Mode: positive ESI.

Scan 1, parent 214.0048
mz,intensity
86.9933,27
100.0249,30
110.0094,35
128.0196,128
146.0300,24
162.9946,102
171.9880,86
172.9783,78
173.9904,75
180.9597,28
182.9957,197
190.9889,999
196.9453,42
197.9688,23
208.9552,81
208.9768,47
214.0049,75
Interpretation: Reads as inorganic or metal-containing ion. This scan alone may not settle the call. Confidence 0.78. Eluted at 0.6 min.

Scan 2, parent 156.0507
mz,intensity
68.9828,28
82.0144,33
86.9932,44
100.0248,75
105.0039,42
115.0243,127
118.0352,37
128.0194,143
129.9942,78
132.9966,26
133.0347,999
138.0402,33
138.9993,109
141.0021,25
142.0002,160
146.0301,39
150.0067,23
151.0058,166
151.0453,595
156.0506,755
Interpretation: Probably not a sample metabolite as such: magnesium adduct ion, MgC5H10NO3+. This scan alone may not settle the call. Confidence 0.71. Eluted at 0.6 min.

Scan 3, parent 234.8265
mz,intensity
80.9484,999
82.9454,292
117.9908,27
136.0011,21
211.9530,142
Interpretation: Reads as inorganic or metal-containing ion. Confidence 0.80. Eluted at 0.6 min.

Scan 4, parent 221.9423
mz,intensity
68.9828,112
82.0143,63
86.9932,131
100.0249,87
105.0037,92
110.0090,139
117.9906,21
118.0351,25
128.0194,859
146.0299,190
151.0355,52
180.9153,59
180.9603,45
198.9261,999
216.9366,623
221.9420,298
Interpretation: Reads as metal adduct ion. Confidence 0.58. Eluted at 0.6 min.

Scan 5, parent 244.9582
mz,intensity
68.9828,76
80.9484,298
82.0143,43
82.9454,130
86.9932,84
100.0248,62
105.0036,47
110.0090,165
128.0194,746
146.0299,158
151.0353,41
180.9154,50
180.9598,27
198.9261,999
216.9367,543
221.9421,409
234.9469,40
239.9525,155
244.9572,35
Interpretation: Reads as inorganic or metal-containing ion. Confidence 0.80. Eluted at 0.6 min.

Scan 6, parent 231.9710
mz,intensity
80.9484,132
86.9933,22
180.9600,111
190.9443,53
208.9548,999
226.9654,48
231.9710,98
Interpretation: Reads as inorganic or metal-containing ion. Confidence 0.80. Eluted at 0.6 min.

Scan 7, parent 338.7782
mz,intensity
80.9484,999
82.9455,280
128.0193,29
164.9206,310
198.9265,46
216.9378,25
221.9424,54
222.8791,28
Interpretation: Reads as inorganic or metal-containing ion. Confidence 0.80. Eluted at 0.7 min.

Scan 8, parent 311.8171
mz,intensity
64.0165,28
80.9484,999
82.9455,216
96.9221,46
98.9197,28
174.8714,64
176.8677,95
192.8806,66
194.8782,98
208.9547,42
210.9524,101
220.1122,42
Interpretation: Reads as inorganic or metal-containing ion. Confidence 0.80. Eluted at 0.7 min.

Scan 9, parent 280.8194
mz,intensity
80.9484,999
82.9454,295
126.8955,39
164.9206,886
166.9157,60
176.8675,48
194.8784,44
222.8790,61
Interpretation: Reads as inorganic or metal-containing ion. Confidence 0.80. Eluted at 0.7 min.

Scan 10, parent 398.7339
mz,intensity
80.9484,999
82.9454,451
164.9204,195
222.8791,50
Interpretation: Reads as inorganic or metal-containing ion. Confidence 0.80. Eluted at 0.7 min.

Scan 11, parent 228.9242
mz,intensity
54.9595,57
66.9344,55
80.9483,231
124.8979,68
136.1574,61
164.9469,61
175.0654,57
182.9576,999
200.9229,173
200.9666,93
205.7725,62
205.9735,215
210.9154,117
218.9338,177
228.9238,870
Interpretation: Reads as inorganic or metal-containing ion. Confidence 0.80. Eluted at 0.7 min.

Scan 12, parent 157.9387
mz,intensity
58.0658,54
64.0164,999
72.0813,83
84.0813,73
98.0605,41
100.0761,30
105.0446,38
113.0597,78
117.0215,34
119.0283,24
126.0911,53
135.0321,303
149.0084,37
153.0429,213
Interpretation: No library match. No confident formula. Eluted at 0.7 min.

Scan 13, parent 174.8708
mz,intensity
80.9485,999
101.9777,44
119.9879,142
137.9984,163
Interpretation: Reads as inorganic or metal-containing ion. Confidence 0.80. Eluted at 0.7 min.

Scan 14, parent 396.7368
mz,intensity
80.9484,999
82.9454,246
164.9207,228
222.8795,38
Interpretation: Reads as inorganic or metal-containing ion. Confidence 0.80. Eluted at 0.7 min.

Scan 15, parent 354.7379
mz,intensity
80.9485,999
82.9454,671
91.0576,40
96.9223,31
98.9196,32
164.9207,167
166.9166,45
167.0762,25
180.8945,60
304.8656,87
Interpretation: Reads as inorganic or metal-containing ion. Confidence 0.80. Eluted at 0.7 min.

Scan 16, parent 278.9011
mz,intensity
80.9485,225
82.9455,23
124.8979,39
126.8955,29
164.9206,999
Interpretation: Reads as inorganic or metal-containing ion. Confidence 0.80. Eluted at 0.7 min.

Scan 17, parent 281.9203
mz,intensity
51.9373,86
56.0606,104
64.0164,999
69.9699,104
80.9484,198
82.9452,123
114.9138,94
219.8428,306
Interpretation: Reads as inorganic or metal-containing ion. Confidence 0.65. Eluted at 0.8 min.

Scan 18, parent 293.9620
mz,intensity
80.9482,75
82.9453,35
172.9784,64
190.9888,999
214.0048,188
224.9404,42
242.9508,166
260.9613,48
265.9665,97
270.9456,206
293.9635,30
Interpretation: Reads as inorganic or metal-containing ion. Confidence 0.80. Eluted at 0.8 min.

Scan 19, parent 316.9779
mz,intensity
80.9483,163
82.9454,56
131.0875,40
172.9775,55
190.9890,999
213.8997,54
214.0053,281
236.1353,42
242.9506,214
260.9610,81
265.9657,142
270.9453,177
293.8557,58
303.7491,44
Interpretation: Reads as inorganic or metal-containing ion. Confidence 0.80. Eluted at 0.8 min.

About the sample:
Source given for the study: environmental samples
Mass spectrometer: Q Exactive HF
Preparation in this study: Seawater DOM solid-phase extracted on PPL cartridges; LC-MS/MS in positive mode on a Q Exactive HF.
Material: seawater dissolved organic matter
Setting: incubation experiment E1
Extract: PPL solid-phase extraction
Method: LC-MS/MS positive mode, Q Exactive HF
Title: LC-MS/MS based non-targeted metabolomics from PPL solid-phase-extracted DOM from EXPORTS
